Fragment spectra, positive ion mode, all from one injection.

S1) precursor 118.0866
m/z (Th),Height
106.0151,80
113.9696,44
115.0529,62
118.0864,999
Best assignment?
Tentative composition C5H12NO2+. Eluted at 9.1 min.

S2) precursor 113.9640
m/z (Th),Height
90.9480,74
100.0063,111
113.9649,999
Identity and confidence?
Likely iron adduct ion: FeC2H4NO+. A better scan would help confirm this. (p = 0.92). Eluted at 9.2 min.

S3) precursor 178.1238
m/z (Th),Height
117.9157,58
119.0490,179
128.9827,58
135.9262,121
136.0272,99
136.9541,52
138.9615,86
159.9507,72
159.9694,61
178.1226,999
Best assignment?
Tentative composition C11H16NO+. A better scan would help confirm this. Eluted at 9.2 min.

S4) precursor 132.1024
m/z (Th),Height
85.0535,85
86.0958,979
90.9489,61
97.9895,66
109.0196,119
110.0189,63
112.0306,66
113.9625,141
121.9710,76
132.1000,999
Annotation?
Tentatively Leucine, CC(C)CC(N)C(=O)O or a related isomer (C6H13NO2, [M+H]+). A better scan would help confirm this. (p = 0.59). Eluted at 9.2 min.
Assigned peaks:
- 86.0958: C5H12N+ (CH2O2 lost)
- 132.1000: precursor
Structure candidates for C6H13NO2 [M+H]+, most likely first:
- Leucine, CC(C)CC(N)C(=O)O (0.59)
- Isoleucine, CCC(C)C(N)C(=O)O (0.05)
- none of these (0.36)

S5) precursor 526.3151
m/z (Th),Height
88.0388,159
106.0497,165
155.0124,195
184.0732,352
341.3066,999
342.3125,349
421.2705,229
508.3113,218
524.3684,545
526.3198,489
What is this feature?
Composition C24H49NO9P+; not identified further. Eluted at 9.4 min.

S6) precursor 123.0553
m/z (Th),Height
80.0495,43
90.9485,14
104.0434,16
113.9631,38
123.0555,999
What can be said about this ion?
Ion C6H7N2O+, likely [M+H]+ of C6H6N2O; structure open. Eluted at 9.5 min.

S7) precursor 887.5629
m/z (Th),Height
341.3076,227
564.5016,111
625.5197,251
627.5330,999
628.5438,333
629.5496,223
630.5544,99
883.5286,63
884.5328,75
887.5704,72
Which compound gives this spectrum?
Probably PI 38:4, C47H83O13P, as [M+H]+. (p = 0.84). Eluted at 9.6 min.
Assigned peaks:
- 625.5197: C41H69O4+
- 627.5330: C41H71O4+
- 628.5438: C41H72O4+•
- 629.5496: C41H73O4+
- 887.5704: precursor

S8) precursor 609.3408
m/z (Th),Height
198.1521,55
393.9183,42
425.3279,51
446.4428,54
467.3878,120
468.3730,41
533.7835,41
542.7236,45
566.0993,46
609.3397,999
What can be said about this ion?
Tentative composition C34H50NaO8+. This ion alone may not settle the call. Eluted at 9.7 min.

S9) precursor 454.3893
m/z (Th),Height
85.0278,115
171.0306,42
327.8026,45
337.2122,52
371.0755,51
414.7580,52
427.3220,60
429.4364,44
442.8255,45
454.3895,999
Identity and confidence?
Composition C27H52NO4+; not identified further. A better scan would help confirm this. Eluted at 9.8 min.

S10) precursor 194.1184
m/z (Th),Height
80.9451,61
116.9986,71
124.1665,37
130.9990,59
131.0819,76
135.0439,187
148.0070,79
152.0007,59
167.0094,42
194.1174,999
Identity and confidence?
Tentative composition C11H16NO2+. A better scan would help confirm this. Eluted at 9.8 min.

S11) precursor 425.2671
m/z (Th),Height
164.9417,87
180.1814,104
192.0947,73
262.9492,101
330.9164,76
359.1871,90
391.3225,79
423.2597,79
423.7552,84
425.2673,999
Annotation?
Tentative composition C25H38NaO4+. This ion alone may not settle the call. Eluted at 9.8 min.

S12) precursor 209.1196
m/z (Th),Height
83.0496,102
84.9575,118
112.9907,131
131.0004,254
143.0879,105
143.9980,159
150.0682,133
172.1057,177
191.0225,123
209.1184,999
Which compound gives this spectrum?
No confident match or formula. Eluted at 9.9 min.

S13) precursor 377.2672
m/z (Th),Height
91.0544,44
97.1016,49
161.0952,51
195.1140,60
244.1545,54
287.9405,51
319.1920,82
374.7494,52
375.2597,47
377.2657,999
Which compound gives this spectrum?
Tentative composition C21H38NaO4+. This ion alone may not settle the call. Eluted at 9.9 min.

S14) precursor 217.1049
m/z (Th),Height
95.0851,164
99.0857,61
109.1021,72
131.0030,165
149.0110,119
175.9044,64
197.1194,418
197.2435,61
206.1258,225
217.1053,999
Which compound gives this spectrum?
Not annotated. Eluted at 9.9 min.

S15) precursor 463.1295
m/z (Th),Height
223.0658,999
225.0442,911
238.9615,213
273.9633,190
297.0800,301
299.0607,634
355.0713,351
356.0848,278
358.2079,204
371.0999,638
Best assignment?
Tentative composition C23H22F3N2O3S+. A better scan would help confirm this. (p = 0.71). Eluted at 10.1 min.
Assigned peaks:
- 297.0800: C20H10FN2+ (C3H12F2O3S lost)

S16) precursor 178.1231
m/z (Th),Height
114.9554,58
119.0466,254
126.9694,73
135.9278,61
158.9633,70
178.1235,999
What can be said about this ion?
Composition C11H16NO+; not identified further. A better scan would help confirm this. Eluted at 10.3 min.

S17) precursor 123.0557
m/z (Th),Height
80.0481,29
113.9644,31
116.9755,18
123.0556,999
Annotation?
Composition C6H7N2O+; not identified further. A better scan would help confirm this. Eluted at 10.3 min.

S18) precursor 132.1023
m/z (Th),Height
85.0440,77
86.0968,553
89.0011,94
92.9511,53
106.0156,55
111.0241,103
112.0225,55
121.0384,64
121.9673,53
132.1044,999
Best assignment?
Candidate ion formulas, none certain: C6H14NO2+ (score 0.11, explains 22%). Mass differences fit CH2O2 to 86.0968. Eluted at 10.3 min.

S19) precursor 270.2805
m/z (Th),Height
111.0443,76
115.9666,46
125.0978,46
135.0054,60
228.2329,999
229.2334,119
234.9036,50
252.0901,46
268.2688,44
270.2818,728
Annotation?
Candidate ion formulas, none certain: C17H36NO+ (score 0.09, explains 23%). Mass differences fit C3H6 to 228.2329. Eluted at 10.4 min.

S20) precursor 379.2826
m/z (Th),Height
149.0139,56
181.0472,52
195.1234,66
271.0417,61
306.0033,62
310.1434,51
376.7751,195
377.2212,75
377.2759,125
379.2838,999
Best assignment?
Unknown. Eluted at 10.5 min.

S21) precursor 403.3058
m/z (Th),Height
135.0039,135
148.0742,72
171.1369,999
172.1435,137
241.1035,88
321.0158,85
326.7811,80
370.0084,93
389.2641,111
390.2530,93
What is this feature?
Tentatively Triethylene glycol bis(2-ethylhexanoate), CCCCC(CC)C(=O)OCCOCCOCCOC(=O)C(CC)CCCC or a related isomer (C22H42O6, [M+H]+). (p = 0.56). Eluted at 10.6 min.
Assigned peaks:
- 171.1369: C10H19O2+
Structure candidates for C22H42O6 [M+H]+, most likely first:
- Triethylene glycol bis(2-ethylhexanoate), CCCCC(CC)C(=O)OCCOCCOCCOC(=O)C(CC)CCCC (0.20)
- none of these (0.80)

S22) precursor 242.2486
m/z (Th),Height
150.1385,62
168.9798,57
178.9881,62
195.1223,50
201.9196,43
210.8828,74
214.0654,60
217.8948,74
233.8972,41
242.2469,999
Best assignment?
Tentative composition C15H32NO+. A better scan would help confirm this. Eluted at 10.8 min.

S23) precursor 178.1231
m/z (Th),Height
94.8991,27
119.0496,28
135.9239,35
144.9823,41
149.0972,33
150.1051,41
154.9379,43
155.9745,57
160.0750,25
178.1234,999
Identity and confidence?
Tentative composition C11H16NO+. A better scan would help confirm this. Eluted at 10.8 min.

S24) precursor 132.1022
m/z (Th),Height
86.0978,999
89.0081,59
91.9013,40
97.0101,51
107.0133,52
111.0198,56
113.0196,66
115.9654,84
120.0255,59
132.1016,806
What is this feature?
Composition C6H14NO2+; not identified further. A better scan would help confirm this. Eluted at 10.9 min.

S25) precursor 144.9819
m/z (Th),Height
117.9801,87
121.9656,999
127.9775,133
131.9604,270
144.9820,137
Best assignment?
Likely inorganic or metal-containing ion. (p = 0.80). Eluted at 11.0 min.

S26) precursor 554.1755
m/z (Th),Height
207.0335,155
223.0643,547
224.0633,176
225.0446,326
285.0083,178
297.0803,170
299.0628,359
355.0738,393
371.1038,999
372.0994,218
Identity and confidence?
Likely siloxane background ion. (p = 0.95). Eluted at 11.0 min.

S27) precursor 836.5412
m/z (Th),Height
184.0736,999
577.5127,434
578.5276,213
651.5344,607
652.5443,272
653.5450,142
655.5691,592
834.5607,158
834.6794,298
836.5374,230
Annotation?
Ion C46H79NO10P+, likely [M+H]+ of C46H78NO10P; structure open. (p = 0.77). Eluted at 11.0 min.
Assigned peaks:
- 653.5450: C43H73O4+ (C3H6NO6P lost)
- 836.5374: precursor

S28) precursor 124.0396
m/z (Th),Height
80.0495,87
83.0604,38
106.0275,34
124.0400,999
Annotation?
Ion C6H6NO2+, likely [M+H]+ of C6H5NO2; structure open. A better scan would help confirm this. (p = 0.79). Eluted at 11.4 min.
Assigned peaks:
- 80.0495: C5H6N+ (CO2 lost)
- 106.0275: C6H4NO+ (H2O lost)
- 124.0400: precursor
Structure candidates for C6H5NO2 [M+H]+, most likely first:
- nicotinic acid, O=C(O)c1cccnc1 (0.38)
- Isonicotinic acid, O=C(O)c1ccncc1 (0.12)
- (2-hydroxy-2H-pyridin-3-ylidene)methanone, O=C=C1C=CC=NC1O (0.05)
- none of these (0.45)

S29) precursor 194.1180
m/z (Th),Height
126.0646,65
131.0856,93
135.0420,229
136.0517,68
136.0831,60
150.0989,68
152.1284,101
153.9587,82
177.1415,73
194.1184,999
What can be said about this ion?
Tentative composition C11H16NO2+. Eluted at 11.5 min.

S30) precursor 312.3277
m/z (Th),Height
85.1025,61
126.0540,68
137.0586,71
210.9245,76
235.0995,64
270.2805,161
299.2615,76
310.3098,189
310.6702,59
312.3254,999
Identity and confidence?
Tentative composition C20H42NO+. A better scan would help confirm this. Eluted at 11.5 min.

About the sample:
Acquired on: maXis
Run type: pooled QC
Data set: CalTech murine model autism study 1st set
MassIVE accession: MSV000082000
